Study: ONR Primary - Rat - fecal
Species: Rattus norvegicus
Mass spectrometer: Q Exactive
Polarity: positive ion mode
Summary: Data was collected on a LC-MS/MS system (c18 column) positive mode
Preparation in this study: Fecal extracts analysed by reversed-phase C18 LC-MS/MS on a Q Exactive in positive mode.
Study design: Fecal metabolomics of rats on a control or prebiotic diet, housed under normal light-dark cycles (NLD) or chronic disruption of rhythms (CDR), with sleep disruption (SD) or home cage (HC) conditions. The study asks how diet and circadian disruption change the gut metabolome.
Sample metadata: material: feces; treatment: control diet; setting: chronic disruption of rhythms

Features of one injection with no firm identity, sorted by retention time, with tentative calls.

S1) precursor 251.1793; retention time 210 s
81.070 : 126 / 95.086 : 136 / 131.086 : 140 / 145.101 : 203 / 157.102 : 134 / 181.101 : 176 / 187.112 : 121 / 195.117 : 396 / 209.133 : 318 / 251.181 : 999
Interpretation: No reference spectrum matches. Formula candidates: C19H23+ 0.80. If C19H23+: fragments: 209.133 C16H17+, 195.117 C15H15+, 181.101 C14H13+, 157.102 C12H13+, 145.101 C11H13+, 131.086 C10H11+, 95.086 C7H11+, 81.070 C6H9+. Losses from the precursor: C3H6 to 209.133, C4H8 to 195.117.

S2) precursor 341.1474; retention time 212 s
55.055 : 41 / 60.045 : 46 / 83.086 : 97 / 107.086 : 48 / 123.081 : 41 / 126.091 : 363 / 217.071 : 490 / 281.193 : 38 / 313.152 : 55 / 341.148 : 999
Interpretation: Tentative composition C17H22N2NaO4+. This scan alone may not settle the call.
Fragment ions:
- m/z 55.055 C4H7+
- m/z 60.045 C2H6NO+
- m/z 83.086 C6H11+
- m/z 107.086 C8H11+
- m/z 123.081 C8H11O+
- m/z 126.091 C7H12NO+
- m/z 217.071 C10H12NNaO3+•
- m/z 313.152 C16H22N2NaO3+ (loss of CO)
- m/z 341.148 precursor

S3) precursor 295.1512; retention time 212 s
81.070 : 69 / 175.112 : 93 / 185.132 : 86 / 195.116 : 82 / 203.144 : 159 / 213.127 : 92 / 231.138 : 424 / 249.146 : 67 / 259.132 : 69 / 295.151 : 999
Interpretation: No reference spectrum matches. No formula scored well. Losses from the precursor: 2 H2O to 259.132, CH2O2 to 249.146. By mass alone: 81.070 C6H9+.

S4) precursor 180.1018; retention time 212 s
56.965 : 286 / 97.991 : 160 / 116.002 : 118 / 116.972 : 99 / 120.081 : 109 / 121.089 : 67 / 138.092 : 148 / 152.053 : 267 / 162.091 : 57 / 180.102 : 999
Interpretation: Tentative composition C10H14NO2+.

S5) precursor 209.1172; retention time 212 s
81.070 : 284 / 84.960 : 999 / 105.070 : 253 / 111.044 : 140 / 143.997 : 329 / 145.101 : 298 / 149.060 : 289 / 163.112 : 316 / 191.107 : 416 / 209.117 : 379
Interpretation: The ion is C12H17O3+.
Fragment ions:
- m/z 81.070 C6H9+ (loss of C6H8O3)
- m/z 105.070 C8H9+ (loss of C4H8O3)
- m/z 111.044 C6H7O2+ (loss of C6H10O)
- m/z 145.101 C11H13+ (loss of CH2O2 + H2O)
- m/z 149.060 C9H9O2+ (loss of C3H8O)
- m/z 163.112 C11H15O+ (loss of CH2O2)
- m/z 191.107 C12H15O2+ (loss of H2O)
- m/z 209.117 precursor

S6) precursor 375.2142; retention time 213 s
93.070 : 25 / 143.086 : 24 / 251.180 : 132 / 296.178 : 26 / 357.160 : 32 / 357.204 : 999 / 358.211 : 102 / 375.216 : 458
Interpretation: Tentatively Prostaglandin E2, CCCCCC(O)C=CC1C(O)CC(=O)C1CC=CCCCC(=O)O or a related isomer (C20H32O5, [M+Na]+).
Fragment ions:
- m/z 251.180 C19H23+ (loss of CH9NaO5)
- m/z 357.204 C20H30NaO4+ (loss of H2O)
- m/z 358.211 C20H31NaO4+•
- m/z 375.216 precursor
Structure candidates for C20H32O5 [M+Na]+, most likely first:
- Prostaglandin E2, CCCCCC(O)C=CC1C(O)CC(=O)C1CC=CCCCC(=O)O: 34%
- PGI2, CCCCCC(O)C=CC1C(O)CC2OC(=CCCCC(=O)O)CC21: 27%
- Prostaglandin H2, CCCCCC(O)C=CC1C2CC(OO2)C1CC=CCCCC(=O)O: 8%
- something else: 31%

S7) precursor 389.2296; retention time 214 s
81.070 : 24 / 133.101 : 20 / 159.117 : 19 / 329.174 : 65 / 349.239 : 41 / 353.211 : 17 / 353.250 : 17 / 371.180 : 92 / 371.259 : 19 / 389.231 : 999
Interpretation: Tentative composition C21H34NaO5+.
Fragment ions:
- m/z 81.070 C6H9+
- m/z 133.101 C10H13+
- m/z 159.117 C12H15+
- m/z 329.174 C18H26NaO4+ (loss of C3H8O)
- m/z 349.239 C21H33O4+ (loss of HNaO)
- m/z 389.231 precursor
Structure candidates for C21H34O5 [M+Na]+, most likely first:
- CC12CCC(O)CC1CCC1C2C(O)CC2(C)C1CCC2(O)C(=O)CO: 26%
- sinulariol I, COC(=O)C1=CCCC(C)(O)C=CC2(C(C)C)CCC(C)(O)C(CC1)O2: 5%
- something else: 69%

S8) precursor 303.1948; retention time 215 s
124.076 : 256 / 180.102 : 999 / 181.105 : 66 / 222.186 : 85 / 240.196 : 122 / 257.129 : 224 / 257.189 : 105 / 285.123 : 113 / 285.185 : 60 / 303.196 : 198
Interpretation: The ion is C19H27O3+. Another ion of the same compound would help confirm this. Much of the strong signal is not assigned to this ion.

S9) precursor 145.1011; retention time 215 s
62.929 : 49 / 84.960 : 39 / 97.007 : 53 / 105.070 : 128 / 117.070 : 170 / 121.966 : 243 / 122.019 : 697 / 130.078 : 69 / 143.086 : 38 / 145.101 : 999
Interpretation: The ion is C11H13+. This scan alone may not settle the call.

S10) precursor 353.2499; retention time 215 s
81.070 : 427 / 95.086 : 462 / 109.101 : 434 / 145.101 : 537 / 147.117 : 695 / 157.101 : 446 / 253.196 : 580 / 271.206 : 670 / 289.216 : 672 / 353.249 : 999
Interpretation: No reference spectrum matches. No formula scored well. By mass alone: 147.117 C11H15+, 145.101 C11H13+, 109.101 C8H13+, 95.086 C7H11+, 81.070 C6H9+.

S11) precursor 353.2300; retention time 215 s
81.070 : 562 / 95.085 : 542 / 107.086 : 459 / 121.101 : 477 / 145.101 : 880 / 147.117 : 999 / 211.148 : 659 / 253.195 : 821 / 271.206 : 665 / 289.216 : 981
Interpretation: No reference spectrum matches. No formula scored well. By mass alone: 147.117 C11H15+, 145.101 C11H13+, 121.101 C9H13+, 107.086 C8H11+, 95.085 C7H11+, 81.070 C6H9+.

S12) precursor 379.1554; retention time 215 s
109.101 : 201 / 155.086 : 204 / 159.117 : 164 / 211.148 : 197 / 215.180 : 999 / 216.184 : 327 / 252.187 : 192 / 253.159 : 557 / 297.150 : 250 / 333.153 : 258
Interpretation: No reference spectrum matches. No formula scored well. By mass alone: 159.117 C12H15+, 155.086 C12H11+, 109.101 C8H13+.

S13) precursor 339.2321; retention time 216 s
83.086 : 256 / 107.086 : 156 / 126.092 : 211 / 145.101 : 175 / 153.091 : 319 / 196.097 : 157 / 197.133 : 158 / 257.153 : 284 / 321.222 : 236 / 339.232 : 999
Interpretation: Tentative composition C23H31O2+. This scan alone may not settle the call.
Fragment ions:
- m/z 83.086 C6H11+
- m/z 107.086 C8H11+
- m/z 145.101 C11H13+ (loss of C12H18O2)
- m/z 153.091 C9H13O2+ (loss of C14H18)
- m/z 197.133 C15H17+ (loss of C8H14O2)
- m/z 257.153 C17H21O2+ (loss of C6H10)
- m/z 321.222 C23H29O+ (loss of H2O)
- m/z 339.232 precursor

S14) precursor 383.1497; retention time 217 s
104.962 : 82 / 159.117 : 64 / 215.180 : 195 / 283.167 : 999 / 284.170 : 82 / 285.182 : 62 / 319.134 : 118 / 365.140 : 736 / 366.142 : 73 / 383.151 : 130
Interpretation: Tentative composition C17H28NaO6S+.
Fragment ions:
- m/z 104.962 H2NaO3S+
- m/z 159.117 C12H15+
- m/z 215.180 C16H23+ (loss of CH5NaO6S)
- m/z 285.182 C17H26NaO2+ (loss of H2O4S)
- m/z 319.134 C16H24NaO3S+ (loss of CH2O2 + H2O)
- m/z 365.140 C17H26NaO5S+ (loss of H2O)
- m/z 383.151 precursor

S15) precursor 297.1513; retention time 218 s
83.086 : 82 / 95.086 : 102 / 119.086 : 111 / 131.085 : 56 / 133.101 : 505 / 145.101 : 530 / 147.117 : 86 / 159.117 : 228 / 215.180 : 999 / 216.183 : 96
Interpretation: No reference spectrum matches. Formula candidates: C16H25O3S+ 0.53. If C16H25O3S+: main product ions: 215.180 C16H23+, 159.117 C12H15+, 147.117 C11H15+, 145.101 C11H13+, 133.101 C10H13+, 131.085 C10H11+, 119.086 C9H11+, 95.086 C7H11+, 83.086 C6H11+.

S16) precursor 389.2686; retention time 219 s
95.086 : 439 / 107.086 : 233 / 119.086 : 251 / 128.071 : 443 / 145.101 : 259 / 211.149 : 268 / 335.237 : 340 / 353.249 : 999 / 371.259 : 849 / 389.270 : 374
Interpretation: [M+H-2H2O]+ of C24H40O6; probably CC(CCC(=O)O)C1CCC2C3C(O)C(O)C4CC(O)CCC4(C)C3CC(O)C12C or a near isomer.
Fragment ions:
- m/z 95.086 C7H11+
- m/z 107.086 C8H11+
- m/z 119.086 C9H11+
- m/z 145.101 C11H13+
- m/z 211.149 C16H19+ (loss of C8H18O4)
- m/z 335.237 C24H31O+ (loss of 3 H2O)
- m/z 353.249 C24H33O2+ (loss of 2 H2O)
- m/z 371.259 C24H35O3+ (loss of H2O)
- m/z 389.270 precursor
Structure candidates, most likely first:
- 3beta,7alpha,12alpha-Trihydroxychol-5-en-24-oic Acid, CC(CCC(=O)O)C1CCC2C3C(O)C=C4CC(O)CCC4(C)C3CC(O)C12C as [M+H-H2O]+: 11%
- CC(CCC(=O)O)C1CCC2C3C(O)C(O)C4CC(O)CCC4(C)C3CC(O)C12C as [M+H-2H2O]+: 5%
- CC(CCC(=O)O)C1CCC2C3C(=O)C(O)C4CC(O)CCC4(C)C3CCC12C as [M+H-H2O]+: 4%
- something else: 80%

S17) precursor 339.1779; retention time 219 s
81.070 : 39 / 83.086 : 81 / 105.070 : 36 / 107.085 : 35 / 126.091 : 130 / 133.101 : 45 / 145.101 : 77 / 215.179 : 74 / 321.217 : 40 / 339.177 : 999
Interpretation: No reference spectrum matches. No formula scored well. By mass alone: 145.101 C11H13+, 133.101 C10H13+, 126.091 C7H12NO+, 107.085 C8H11+, 105.070 C8H9+, 83.086 C6H11+, 81.070 C6H9+.

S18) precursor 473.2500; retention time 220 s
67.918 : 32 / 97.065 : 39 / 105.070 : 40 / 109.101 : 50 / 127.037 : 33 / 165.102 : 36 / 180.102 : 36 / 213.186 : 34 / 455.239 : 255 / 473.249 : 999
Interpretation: Tentative composition C25H38NaO7+. This scan alone may not settle the call.

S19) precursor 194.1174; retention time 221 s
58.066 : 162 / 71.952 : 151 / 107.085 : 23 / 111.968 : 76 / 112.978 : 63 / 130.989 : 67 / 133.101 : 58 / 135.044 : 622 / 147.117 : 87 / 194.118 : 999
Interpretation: Ion C11H16NO2+, likely [M]+ of C11H16NO2; structure open.
Fragment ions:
- m/z 58.066 C3H8N+ (loss of C8H8O2)
- m/z 133.101 C10H13+ (loss of CH3NO2)
- m/z 135.044 C8H7O2+ (loss of C3H9N)
- m/z 194.118 precursor
Structure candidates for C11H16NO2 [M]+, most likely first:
- (4-carboxyphenyl)methyl-trimethylazanium, C[N+](C)(C)Cc1ccc(C(=O)O)cc1: 48%
- (3-carboxyphenyl)methyl-trimethylazanium, C[N+](C)(C)Cc1cccc(C(=O)O)c1: 3%
- something else: 49%

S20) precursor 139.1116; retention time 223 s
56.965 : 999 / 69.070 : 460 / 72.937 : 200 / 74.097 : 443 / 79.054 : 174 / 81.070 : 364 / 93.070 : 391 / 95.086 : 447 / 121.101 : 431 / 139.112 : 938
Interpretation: The ion is C9H15O+.
Fragment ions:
- m/z 69.070 C5H9+ (loss of C4H6O)
- m/z 79.054 C6H7+ (loss of C3H8O)
- m/z 81.070 C6H9+ (loss of C3H6O)
- m/z 93.070 C7H9+ (loss of C2H6O)
- m/z 95.086 C7H11+ (loss of C2H4O)
- m/z 121.101 C9H13+ (loss of H2O)
- m/z 139.112 precursor
Structure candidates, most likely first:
- Trans,cis-2,6-Nonadienal, CCC=CCCC=CC=O as [M+H]+: 10%
- 4-Hydroxynonenal, CCCCCC(O)C=CC=O as [M+H-H2O]+: 5%
- 2-prop-2-enylcyclohexan-1-one, C=CCC1CCCCC1=O as [M+H]+: 3%
- something else: 82%

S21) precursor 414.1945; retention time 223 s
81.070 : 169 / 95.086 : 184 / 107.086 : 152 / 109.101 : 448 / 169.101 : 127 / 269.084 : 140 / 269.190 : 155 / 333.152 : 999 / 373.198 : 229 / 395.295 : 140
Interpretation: Ion C20H32NO6S+, likely [M+NH4]+ of C20H28O6S; structure open. This scan alone may not settle the call.
Fragment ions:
- m/z 81.070 C6H9+
- m/z 95.086 C7H11+
- m/z 107.086 C8H11+
- m/z 109.101 C8H13+
- m/z 169.101 C13H13+
- m/z 269.084 C13H17O4S+ (loss of C7H15NO2)
- m/z 269.190 C19H25O+ (loss of CH7NO5S)
- m/z 333.152 C19H25O3S+ (loss of CH7NO3)

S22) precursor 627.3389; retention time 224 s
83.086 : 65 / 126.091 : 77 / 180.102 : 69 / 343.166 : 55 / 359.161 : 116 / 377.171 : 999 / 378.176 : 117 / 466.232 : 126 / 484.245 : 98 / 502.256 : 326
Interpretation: Tentative composition C33H47N4O8+.
Fragment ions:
- m/z 83.086 C6H11+
- m/z 126.091 C7H12NO+
- m/z 180.102 C10H14NO2+
- m/z 343.166 C19H23N2O4+
- m/z 359.161 C19H23N2O5+
- m/z 377.171 C19H25N2O6+
- m/z 466.232 C23H34N2O8+•
- m/z 484.245 C26H34N3O6+ (loss of C7H13NO2)
- m/z 502.256 C26H36N3O7+ (loss of C7H11NO)

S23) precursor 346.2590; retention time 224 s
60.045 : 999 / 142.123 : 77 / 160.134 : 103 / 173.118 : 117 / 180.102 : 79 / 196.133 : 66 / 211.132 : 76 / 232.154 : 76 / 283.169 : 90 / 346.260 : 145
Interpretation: Tentative composition C18H36NO5+. This scan alone may not settle the call.
Fragment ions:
- m/z 60.045 C2H6NO+
- m/z 142.123 C8H16NO+
- m/z 160.134 C8H18NO2+ (loss of C10H18O3)
- m/z 173.118 C9H17O3+ (loss of C9H19NO2)
- m/z 180.102 C10H14NO2+ (loss of C8H22O3)
- m/z 232.154 C11H22NO4+ (loss of C7H14O)
- m/z 346.260 precursor

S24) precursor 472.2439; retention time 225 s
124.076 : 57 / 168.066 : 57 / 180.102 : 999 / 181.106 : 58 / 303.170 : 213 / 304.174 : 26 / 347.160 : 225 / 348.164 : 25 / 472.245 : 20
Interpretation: The ion is C25H34N3O6+. This scan alone may not settle the call.
Fragment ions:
- m/z 124.076 C7H10NO+
- m/z 168.066 C8H10NO3+
- m/z 180.102 C10H14NO2+
- m/z 303.170 C17H23N2O3+ (loss of C8H11NO3)
- m/z 347.160 C18H23N2O5+ (loss of C7H11NO)
- m/z 472.245 precursor

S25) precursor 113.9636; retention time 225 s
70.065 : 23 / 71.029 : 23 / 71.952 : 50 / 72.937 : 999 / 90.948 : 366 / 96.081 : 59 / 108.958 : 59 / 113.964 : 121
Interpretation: Probably not a sample metabolite as such: iron adduct ion, FeC2H4NO+.

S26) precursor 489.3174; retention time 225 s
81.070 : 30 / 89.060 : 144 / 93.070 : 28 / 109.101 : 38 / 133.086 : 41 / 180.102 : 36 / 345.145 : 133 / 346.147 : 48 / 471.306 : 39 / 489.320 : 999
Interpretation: Tentative composition C27H46NaO6+. This scan alone may not settle the call.
Fragment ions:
- m/z 81.070 C6H9+
- m/z 93.070 C7H9+
- m/z 109.101 C8H13+
- m/z 489.320 precursor

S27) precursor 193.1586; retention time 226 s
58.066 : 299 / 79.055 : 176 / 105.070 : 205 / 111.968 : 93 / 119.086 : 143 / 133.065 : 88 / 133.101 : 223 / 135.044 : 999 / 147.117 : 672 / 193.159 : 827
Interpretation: The ion is C13H21O+.
Fragment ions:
- m/z 79.055 C6H7+ (loss of C7H14O)
- m/z 105.070 C8H9+ (loss of C5H12O)
- m/z 119.086 C9H11+ (loss of C4H10O)
- m/z 133.101 C10H13+ (loss of C3H8O)
- m/z 147.117 C11H15+ (loss of C2H6O)
- m/z 193.159 precursor

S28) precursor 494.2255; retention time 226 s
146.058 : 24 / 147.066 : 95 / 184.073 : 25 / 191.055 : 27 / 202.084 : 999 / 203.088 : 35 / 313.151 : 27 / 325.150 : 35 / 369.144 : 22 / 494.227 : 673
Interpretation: Tentative composition C25H33N3NaO6+. Another ion of the same compound would help confirm this.
Fragment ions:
- m/z 147.066 C6H11O4+
- m/z 202.084 C10H13NNaO2+
- m/z 494.227 precursor

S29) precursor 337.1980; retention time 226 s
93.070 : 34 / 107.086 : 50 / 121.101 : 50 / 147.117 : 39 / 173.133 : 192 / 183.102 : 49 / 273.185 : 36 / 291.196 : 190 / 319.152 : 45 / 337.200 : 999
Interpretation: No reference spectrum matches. No formula scored well. By mass alone: 173.133 C13H17+, 147.117 C11H15+, 121.101 C9H13+, 107.086 C8H11+, 93.070 C7H9+.

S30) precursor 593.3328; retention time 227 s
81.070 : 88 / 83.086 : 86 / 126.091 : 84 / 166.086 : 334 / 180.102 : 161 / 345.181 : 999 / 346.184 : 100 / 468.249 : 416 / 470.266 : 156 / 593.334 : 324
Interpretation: Tentatively Urobilinogen, CCC1=C(C)C(Cc2[nH]c(Cc3[nH]c(CC4NC(=O)C(C)=C4CC)c(C)c3CCC(=O)O)c(CCC(=O)O)c2C)NC1=O (C33H44N4O6, [M+H]+).
Fragment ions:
- m/z 81.070 C6H9+
- m/z 83.086 C6H11+
- m/z 126.091 C7H12NO+
- m/z 166.086 C9H12NO2+
- m/z 180.102 C10H14NO2+
- m/z 345.181 C19H25N2O4+
- m/z 468.249 C26H34N3O5+ (loss of C7H11NO)
- m/z 470.266 C26H36N3O5+ (loss of C7H9NO)
- m/z 593.334 precursor
Structure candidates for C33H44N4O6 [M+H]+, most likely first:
- Urobilinogen, CCC1=C(C)C(Cc2[nH]c(Cc3[nH]c(CC4NC(=O)C(C)=C4CC)c(C)c3CCC(=O)O)c(CCC(=O)O)c2C)NC1=O: 54%
- something else: 46%

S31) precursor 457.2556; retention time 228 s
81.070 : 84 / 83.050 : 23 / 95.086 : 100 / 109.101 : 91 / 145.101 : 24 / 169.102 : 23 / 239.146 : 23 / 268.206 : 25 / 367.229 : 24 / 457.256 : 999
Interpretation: Tentative composition C25H38NaO6+. This scan alone may not settle the call.
Fragment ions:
- m/z 81.070 C6H9+
- m/z 83.050 C5H7O+
- m/z 95.086 C7H11+
- m/z 109.101 C8H13+
- m/z 145.101 C11H13+
- m/z 169.102 C13H13+
- m/z 457.256 precursor

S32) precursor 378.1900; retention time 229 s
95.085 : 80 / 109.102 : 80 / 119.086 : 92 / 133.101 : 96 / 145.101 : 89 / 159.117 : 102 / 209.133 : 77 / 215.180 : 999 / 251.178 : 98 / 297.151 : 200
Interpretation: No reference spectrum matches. No formula scored well. By mass alone: 159.117 C12H15+, 145.101 C11H13+, 133.101 C10H13+, 119.086 C9H11+, 109.102 C8H13+, 95.085 C7H11+.

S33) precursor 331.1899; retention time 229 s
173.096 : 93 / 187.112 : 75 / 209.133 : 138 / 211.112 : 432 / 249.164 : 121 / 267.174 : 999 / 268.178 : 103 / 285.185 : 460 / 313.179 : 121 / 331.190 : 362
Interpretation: Tentatively 15-Hydroxy-7-oxodehydroabietic acid, CC(C)(O)c1ccc2c(c1)C(=O)CC1C(C)(C(=O)O)CCCC21C or a related isomer (C20H26O4, [M+H]+).
Fragment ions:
- m/z 173.096 C12H13O+ (loss of C8H14O3)
- m/z 187.112 C13H15O+ (loss of C7H12O3)
- m/z 209.133 C16H17+ (loss of C4H10O4)
- m/z 211.112 C15H15O+ (loss of C5H12O3)
- m/z 249.164 C19H21+ (loss of CH6O4)
- m/z 267.174 C19H23O+ (loss of CH2O2 + H2O)
- m/z 285.185 C19H25O2+ (loss of CH2O2)
- m/z 313.179 C20H25O3+ (loss of H2O)
- m/z 331.190 precursor
Structure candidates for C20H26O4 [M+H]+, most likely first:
- 15-Hydroxy-7-oxodehydroabietic acid, CC(C)(O)c1ccc2c(c1)C(=O)CC1C(C)(C(=O)O)CCCC21C: 25%
- C=C(CO)c1ccc2c(c1)C(O)CC1C(C)(C(=O)O)CCCC21C: 12%
- something else: 63%

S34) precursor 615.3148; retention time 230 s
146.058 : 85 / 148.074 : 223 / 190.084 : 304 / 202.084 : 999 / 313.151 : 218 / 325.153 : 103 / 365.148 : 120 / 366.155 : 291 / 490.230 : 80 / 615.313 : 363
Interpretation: Tentatively Urobilinogen, CCC1=C(C)C(Cc2[nH]c(Cc3[nH]c(CC4NC(=O)C(C)=C4CC)c(C)c3CCC(=O)O)c(CCC(=O)O)c2C)NC1=O (C33H44N4O6, [M+Na]+). Class: Tetrapyrroles and derivatives.
Fragment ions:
- m/z 146.058 C7H9NNaO+
- m/z 148.074 C7H11NNaO+
- m/z 190.084 C9H13NNaO2+
- m/z 202.084 C10H13NNaO2+
- m/z 325.153 C17H22N2NaO3+
- m/z 365.148 C19H22N2NaO4+
- m/z 490.230 C26H33N3NaO5+ (loss of C7H11NO)
- m/z 615.313 precursor
Structure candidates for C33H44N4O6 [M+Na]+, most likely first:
- Urobilinogen, CCC1=C(C)C(Cc2[nH]c(Cc3[nH]c(CC4NC(=O)C(C)=C4CC)c(C)c3CCC(=O)O)c(CCC(=O)O)c2C)NC1=O: 69%
- CCC1=C(C)C(Cc2[nH]c(Cc3[nH]c(CC4NC(=O)C(CC)=C4C)c(C)c3CCC(=O)O)c(CCC(=O)O)c2C)NC1=O: 8%
- something else: 23%
